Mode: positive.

{"id": 1, "precursor": 171.1491, "precursor_charge": "1+", "productMz": [55.0545, 57.0701, 69.0700, 72.0444, 73.0284, 83.0855, 84.0444, 89.0709, 90.0744, 97.1013, 101.0597, 107.0854, 109.1011, 111.0802, 125.0964, 130.0499, 130.0862, 130.1590, 131.0538, 135.0804, 153.0910, 171.1495], "y": [25, 38, 14, 292, 33, 72, 120, 573, 13, 10, 10, 14, 14, 14, 16, 242, 14, 63, 12, 10, 21, 999], "ann": ["C4H7+ (loss of C5H12N2O)", "C4H9+ (loss of C5H10N2O)", "", "C3H6NO+ (loss of C6H13N)", "", "C6H11+ (loss of C3H8N2O)", "C4H6NO+ (loss of C5H13N)", "C3H9N2O+ (loss of C6H10)", "", "", "", "", "", "", "", "", "", "", "", "", "", "C9H19N2O+ precursor"]}
Assignment: Tentatively 3-Cyclohexyl-1,1-dimethylurea, CN(C)C(=O)NC1CCCCC1 or a related isomer (C9H18N2O, [M+H]+). (p = 0.50). Elutes at 490 s.
Structure candidates for C9H18N2O [M+H]+, most likely first: 3-Cyclohexyl-1,1-dimethylurea, CN(C)C(=O)NC1CCCCC1 (0.26) | not listed (0.74)

{"id": 2, "precursor": 892.4515, "precursor_charge": "1+", "productMz": [71.0491, 71.0856, 81.0699, 87.0439, 89.0596, 95.0854, 109.0283, 125.0961, 127.0390, 133.0858, 169.0499, 177.1111, 197.0807, 198.0841, 227.1276, 239.0911, 267.1224, 268.1258, 283.2628, 284.2662, 285.2693, 415.1956], "y": [184, 32, 39, 51, 278, 42, 503, 37, 165, 169, 57, 59, 999, 84, 42, 77, 501, 58, 756, 563, 58, 82], "ann": ["C4H7O+", "", "", "C4H7O2+", "C4H9O2+", "C7H11+", "C6H5O2+", "", "C6H7O3+", "C6H13O3+", "C8H9O4+", "C8H17O4+", "C10H13O4+", "", "C12H19O4+", "C12H15O5+", "C14H19O5+", "", "C18H35O2+", "", "", "C20H31O9+"]}
Assignment: Ion C42H70NO19+, likely [M+NH4]+ of C42H66O19; structure open. A better scan would help confirm this. (p = 0.74). Elutes at 490 s.
Structure candidates for C42H66O19 [M+NH4]+, most likely first: CC(=O)OC1C(OC(=O)C(C)C)C(COC(=O)C(C)C)OC1(COC(=O)C(C)C)OC1OC(COC(=O)C(C)C)C(OC(=O)C(C)C)C(OC(=O)C(C)C)C1OC(=O)C(C)C (0.14) | CC(=O)OCC1OC(OC2OC(COC(=O)C(C)C)C(OC(=O)C(C)C)C(OC(=O)C(C)C)C2OC(=O)C(C)C)C(OC(=O)C(C)C)C(OC(=O)C(C)C)C1OC(=O)C(C)C (0.04) | CC(=O)OC1C(COC(=O)C(C)C)OC(OC2OC(COC(=O)C(C)C)C(OC(=O)C(C)C)C(OC(=O)C(C)C)C2OC(=O)C(C)C)C(OC(=O)C(C)C)C1OC(=O)C(C)C (0.03) | not listed (0.79)

{"id": 3, "precursor": 855.3972, "precursor_charge": "1+", "productMz": [71.0492, 81.0335, 109.0284, 127.0389, 181.0835, 197.0807, 198.0837, 219.0627, 237.0731, 238.0762, 267.1226, 307.1149, 377.1573, 395.1672, 396.1704, 413.1781, 414.1821, 465.2077, 483.2198, 484.2228, 767.3425, 855.3958], "y": [70, 30, 228, 50, 51, 268, 18, 62, 286, 19, 41, 99, 13, 209, 24, 110, 14, 11, 112, 14, 44, 999], "ann": ["C4H7O+", "C5H5O+", "C6H5O2+", "C6H7O3+", "C8H14NaO3+", "C10H13O4+", "", "C10H12NaO4+", "C10H14NaO5+", "", "C14H19O5+", "C14H20NaO6+", "C18H26NaO7+", "C18H28NaO8+", "", "C18H30NaO9+", "", "", "C22H36NaO10+", "", "", "C40H64NaO18+ precursor"]}
Assignment: Tentatively CC(C)C(=O)OCC1OC(COC(=O)C(C)C)(OC2OC(CO)C(OC(=O)C(C)C)C(OC(=O)C(C)C)C2OC(=O)C(C)C)C(OC(=O)C(C)C)C1OC(=O)C(C)C or a related isomer (C40H64O18, [M+Na]+). (p = 0.51). Elutes at 491 s.
Structure candidates for C40H64O18 [M+Na]+, most likely first: CC(C)C(=O)OCC1OC(COC(=O)C(C)C)(OC2OC(CO)C(OC(=O)C(C)C)C(OC(=O)C(C)C)C2OC(=O)C(C)C)C(OC(=O)C(C)C)C1OC(=O)C(C)C (0.07) | CC(C)C(=O)OCC1OC(OC2(COC(=O)C(C)C)OC(COC(=O)C(C)C)C(OC(=O)C(C)C)C2OC(=O)C(C)C)C(OC(=O)C(C)C)C(O)C1OC(=O)C(C)C (0.03) | not listed (0.90)

{"id": 4, "precursor": 850.4421, "precursor_charge": "1+", "productMz": [71.0491, 81.0335, 97.0283, 109.0284, 110.0316, 127.0389, 169.0495, 183.0654, 197.0807, 198.0841, 215.0910, 239.0912, 267.1225, 268.1259, 373.1854, 374.1893, 443.2273], "y": [272, 48, 12, 895, 32, 204, 21, 10, 999, 59, 13, 17, 405, 38, 91, 12, 32], "ann": ["C4H7O+", "C5H5O+", "", "C6H5O2+", "", "C6H7O3+", "", "", "C10H13O4+", "", "", "", "C14H19O5+", "", "C18H29O8+", "", ""]}
Assignment: Tentatively CC(C)C(=O)OCC1OC(COC(=O)C(C)C)(OC2OC(CO)C(OC(=O)C(C)C)C(OC(=O)C(C)C)C2OC(=O)C(C)C)C(OC(=O)C(C)C)C1OC(=O)C(C)C or a related isomer (C40H64O18, [M+NH4]+). This ion alone may not settle the call. (p = 0.50). Elutes at 491 s.

{"id": 5, "precursor": 415.1956, "precursor_charge": "1+", "productMz": [53.0025, 71.0491, 81.0335, 97.0286, 99.0440, 109.0284, 110.0315, 127.0389, 169.0494, 170.0528, 197.0807, 198.0842, 239.0912, 240.0944, 267.1226, 268.1263], "y": [10, 197, 51, 11, 31, 505, 21, 136, 563, 30, 999, 68, 129, 11, 114, 12], "ann": ["", "C4H7O+", "C5H5O+", "", "", "C6H5O2+", "", "C6H7O3+", "C8H9O4+", "", "C10H13O4+", "", "C12H15O5+ (loss of C8H16O4)", "", "C14H19O5+ (loss of C6H12O4)", ""]}
Assignment: Tentative composition C20H31O9+. (p = 0.76). Elutes at 494 s.

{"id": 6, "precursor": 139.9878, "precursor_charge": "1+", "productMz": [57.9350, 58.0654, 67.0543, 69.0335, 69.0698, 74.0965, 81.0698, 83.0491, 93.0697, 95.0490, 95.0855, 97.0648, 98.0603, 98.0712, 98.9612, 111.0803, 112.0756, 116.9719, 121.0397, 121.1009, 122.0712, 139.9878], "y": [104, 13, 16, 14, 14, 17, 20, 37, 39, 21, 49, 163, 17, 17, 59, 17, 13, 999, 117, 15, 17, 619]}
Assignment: Likely inorganic or metal-containing ion. A better scan would help confirm this. (p = 0.78). Elutes at 495 s.

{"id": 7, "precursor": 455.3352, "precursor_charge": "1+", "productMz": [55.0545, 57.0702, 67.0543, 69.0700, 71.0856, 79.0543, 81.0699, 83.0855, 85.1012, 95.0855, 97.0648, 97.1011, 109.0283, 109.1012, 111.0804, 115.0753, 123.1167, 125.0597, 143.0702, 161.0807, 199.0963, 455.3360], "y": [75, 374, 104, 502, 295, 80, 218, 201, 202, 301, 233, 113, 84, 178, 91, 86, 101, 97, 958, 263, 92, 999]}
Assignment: Low-mass fragments fit 161.0807 C7H13O4+, 143.0702 C7H11O3+, 125.0597 C7H9O2+, 123.1167 C9H15+, 115.0753 C6H11O2+, 111.0804 C7H11O+, 109.1012 C8H13+, 109.0283 C6H5O2+, 97.1011 C7H13+, 97.0648 C6H9O+, 95.0855 C7H11+, 85.1012 C6H13+, 83.0855 C6H11+, 81.0699 C6H9+, 79.0543 C6H7+, 71.0856 C5H11+, 69.0700 C5H9+, 67.0543 C5H7+, 57.0702 C4H9+, 55.0545 C4H7+. Tentative formulas, best first: C26H47O6+, score 0.46. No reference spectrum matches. Elutes at 497 s.

{"id": 8, "precursor": 387.1643, "precursor_charge": "1+", "productMz": [53.0025, 71.0491, 81.0335, 97.0284, 99.0440, 109.0284, 110.0316, 127.0389, 169.0494, 170.0528, 197.0807, 198.0842, 211.0601, 239.0912, 240.0945, 267.1226], "y": [13, 189, 69, 20, 39, 711, 26, 216, 694, 42, 999, 63, 18, 254, 24, 21], "ann": ["", "C4H7O+", "C5H5O+", "", "", "C6H5O2+", "", "C6H7O3+", "C8H9O4+", "", "C10H13O4+ (loss of C8H14O5)", "", "", "C12H15O5+ (loss of C6H12O4)", "", ""]}
Assignment: Tentative composition C18H27O9+. (p = 0.66). Elutes at 498 s.
Structure candidates for C18H28O10 [M+H-H2O]+, most likely first: CC(=O)OCC1OC(O)C(OC(=O)C(C)C)C(OC(=O)C(C)C)C1OC(C)=O (in silico) (0.04) | CC(=O)OCC1OC(O)C(OC(C)=O)C(OC(=O)C(C)C)C1OC(=O)C(C)C (in silico) (0.03) | CC(=O)OCC1OC(O)C(OC(=O)C(C)C)C(OC(C)=O)C1OC(=O)C(C)C (in silico) (0.03) | not listed (0.90)

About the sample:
Source given for the study: built environment
Acquired on: Q Exactive
Material: metal surface swab
Setting: office building
Method: C18 positive ESI Q Exactive Plus
Extract: 50% ethanol
Surface location: flag
Study: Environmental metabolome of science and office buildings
Keywords: built environment
MassIVE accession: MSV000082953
